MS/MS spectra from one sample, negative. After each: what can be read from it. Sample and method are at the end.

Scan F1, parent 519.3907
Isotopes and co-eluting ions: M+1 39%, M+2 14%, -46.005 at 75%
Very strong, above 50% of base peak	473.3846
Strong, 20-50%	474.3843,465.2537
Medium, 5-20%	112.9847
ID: Ion formula C28H55O8-; adduct and structure open. This scan alone may not settle the call. Elutes at 567 s.
Peak assignments: m/z 473.3846 C27H53O6-

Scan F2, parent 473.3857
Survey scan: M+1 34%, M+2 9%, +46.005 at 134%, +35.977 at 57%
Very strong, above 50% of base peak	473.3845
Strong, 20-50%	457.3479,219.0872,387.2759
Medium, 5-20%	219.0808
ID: Ion formula probably C27H53O6-. This ion alone may not settle the call. Elutes at 567 s.
Peak assignments: m/z 219.0872 C9H15O6-; m/z 387.2759 C21H39O6-; m/z 473.3845 C27H53O6- (precursor)

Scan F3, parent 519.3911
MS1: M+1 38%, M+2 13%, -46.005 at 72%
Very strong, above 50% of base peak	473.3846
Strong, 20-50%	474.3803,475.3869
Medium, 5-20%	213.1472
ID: Ion formula C28H55O8-; adduct and structure open. This scan alone may not settle the call. Elutes at 568 s.
Peak assignments: m/z 473.3846 C27H53O6-

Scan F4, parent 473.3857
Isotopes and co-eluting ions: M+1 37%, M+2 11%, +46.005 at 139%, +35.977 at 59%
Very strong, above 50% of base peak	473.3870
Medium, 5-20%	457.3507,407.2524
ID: Ion formula probably C27H53O6-. This ion alone may not settle the call. Elutes at 568 s.

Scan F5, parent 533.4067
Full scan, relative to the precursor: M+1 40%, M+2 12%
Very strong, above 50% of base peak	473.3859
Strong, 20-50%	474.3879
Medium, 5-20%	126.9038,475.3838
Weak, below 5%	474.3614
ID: Formula candidates: C29H57O8- (43% of fragment height). Losses from the precursor: C2H4O2 to 473.3859. Elutes at 570 s.

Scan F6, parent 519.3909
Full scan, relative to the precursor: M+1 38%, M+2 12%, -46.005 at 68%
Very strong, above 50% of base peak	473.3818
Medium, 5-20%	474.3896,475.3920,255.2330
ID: Ion formula C28H55O8-; adduct and structure open. This scan alone may not settle the call. Elutes at 570 s.

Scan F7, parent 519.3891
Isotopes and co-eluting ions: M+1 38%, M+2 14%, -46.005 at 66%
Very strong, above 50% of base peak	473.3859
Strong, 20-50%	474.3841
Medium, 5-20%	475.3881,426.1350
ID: Ion formula C28H55O8-; adduct and structure open. This scan alone may not settle the call. Elutes at 571 s.
Peak assignments: m/z 473.3859 C27H53O6-

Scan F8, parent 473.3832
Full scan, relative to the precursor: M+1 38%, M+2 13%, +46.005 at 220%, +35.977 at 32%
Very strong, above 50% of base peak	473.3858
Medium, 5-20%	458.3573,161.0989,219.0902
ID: Ion formula probably C27H53O6-. This ion alone may not settle the call. Elutes at 575 s.

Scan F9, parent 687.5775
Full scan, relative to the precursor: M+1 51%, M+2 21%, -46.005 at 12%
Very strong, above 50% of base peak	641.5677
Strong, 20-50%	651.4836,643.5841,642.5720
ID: Ion formula probably C40H79O8-. This scan alone may not settle the call. Elutes at 577 s.

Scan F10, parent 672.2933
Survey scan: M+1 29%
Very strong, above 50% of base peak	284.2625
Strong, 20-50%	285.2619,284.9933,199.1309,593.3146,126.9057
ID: Not annotated. Elutes at 578 s.

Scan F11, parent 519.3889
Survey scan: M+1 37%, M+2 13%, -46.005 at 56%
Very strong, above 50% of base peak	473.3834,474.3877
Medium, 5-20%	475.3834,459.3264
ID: Ion formula C28H55O8-; adduct and structure open. This scan alone may not settle the call. Elutes at 581 s.
Peak assignments: m/z 473.3834 C27H53O6-

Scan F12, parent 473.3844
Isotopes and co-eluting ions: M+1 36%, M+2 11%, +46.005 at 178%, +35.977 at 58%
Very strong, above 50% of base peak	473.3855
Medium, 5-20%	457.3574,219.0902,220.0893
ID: Ion formula probably C27H53O6-. This ion alone may not settle the call. Elutes at 581 s.

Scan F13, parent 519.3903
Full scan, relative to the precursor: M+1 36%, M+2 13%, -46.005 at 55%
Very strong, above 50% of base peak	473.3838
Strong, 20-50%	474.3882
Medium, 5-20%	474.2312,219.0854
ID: Ion formula C28H55O8-; adduct and structure open. This scan alone may not settle the call. Elutes at 584 s.
Peak assignments: m/z 473.3838 C27H53O6-

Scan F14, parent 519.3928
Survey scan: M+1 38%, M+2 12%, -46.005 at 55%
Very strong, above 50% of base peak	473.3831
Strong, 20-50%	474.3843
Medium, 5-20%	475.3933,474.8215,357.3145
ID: Ion formula C28H55O8-; adduct and structure open. This scan alone may not settle the call. Elutes at 586 s.
Peak assignments: m/z 473.3831 C27H53O6-

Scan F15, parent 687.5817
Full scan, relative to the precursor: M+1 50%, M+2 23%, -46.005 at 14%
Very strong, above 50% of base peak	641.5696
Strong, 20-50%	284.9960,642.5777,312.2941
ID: Ion formula probably C40H79O8-. This scan alone may not settle the call. Elutes at 589 s.

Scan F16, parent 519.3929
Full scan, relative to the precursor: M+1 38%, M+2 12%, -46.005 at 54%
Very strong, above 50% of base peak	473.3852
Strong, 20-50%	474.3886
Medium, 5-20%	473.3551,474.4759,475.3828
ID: Ion formula C28H55O8-; adduct and structure open. This scan alone may not settle the call. Elutes at 589 s.
Peak assignments: m/z 473.3852 C27H53O6-

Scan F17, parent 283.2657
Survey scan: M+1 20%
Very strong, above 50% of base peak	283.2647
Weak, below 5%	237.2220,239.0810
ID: Ion C18H35O2-, likely [M-H]- of C18H36O2; structure open. Likely class: Fatty Acyls. This scan alone may not settle the call. Elutes at 591 s.
Peak assignments: m/z 237.2220 C16H29O-; m/z 283.2647 C18H35O2- (precursor)

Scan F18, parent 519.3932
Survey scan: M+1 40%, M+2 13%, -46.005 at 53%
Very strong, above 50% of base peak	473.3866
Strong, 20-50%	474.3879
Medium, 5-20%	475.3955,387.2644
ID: Ion formula C28H55O8-; adduct and structure open. This scan alone may not settle the call. Elutes at 591 s.
Peak assignments: m/z 473.3866 C27H53O6-

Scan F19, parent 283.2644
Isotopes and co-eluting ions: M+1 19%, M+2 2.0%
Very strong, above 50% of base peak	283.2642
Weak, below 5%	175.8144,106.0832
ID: Ion formula C18H35O2-; adduct and structure open. This scan alone may not settle the call. Elutes at 594 s.

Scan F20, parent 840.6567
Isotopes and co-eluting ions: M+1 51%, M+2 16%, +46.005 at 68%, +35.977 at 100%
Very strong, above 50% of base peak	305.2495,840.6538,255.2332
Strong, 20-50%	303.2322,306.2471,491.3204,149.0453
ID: Likely the lipid HexCer 42:2;O4 (C48H91NO10, [M-H]-). This ion alone may not settle the call. Elutes at 595 s.
Peak assignments: m/z 149.0453 C5H9O5-; m/z 255.2332 C16H31O2-; m/z 303.2322 C20H31O2-; m/z 305.2495 C20H33O2-; m/z 840.6538 C48H90NO10- (precursor)

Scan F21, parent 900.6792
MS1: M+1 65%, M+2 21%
Very strong, above 50% of base peak	840.6563
Strong, 20-50%	841.6595
Medium, 5-20%	842.6628,617.4832,259.1804,842.6365
ID: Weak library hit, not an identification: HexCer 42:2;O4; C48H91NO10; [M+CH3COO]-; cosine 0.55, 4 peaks. Losses from the precursor: C2H4O2 to 840.6563. Elutes at 595 s.

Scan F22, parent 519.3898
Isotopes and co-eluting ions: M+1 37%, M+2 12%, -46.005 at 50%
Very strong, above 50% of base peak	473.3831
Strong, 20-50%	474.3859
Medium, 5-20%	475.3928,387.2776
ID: Ion formula C28H55O8-; adduct and structure open. This scan alone may not settle the call. Elutes at 595 s.
Peak assignments: m/z 473.3831 C27H53O6-

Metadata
Organism: Asparagopsis taxiformis
Mass spectrometer: Bruker timsTOF
Sample metadata: extract: crude extract; material: gametophyte thalli; sampling year: 2022; time: Fall; month: 10; temp: 26
Study: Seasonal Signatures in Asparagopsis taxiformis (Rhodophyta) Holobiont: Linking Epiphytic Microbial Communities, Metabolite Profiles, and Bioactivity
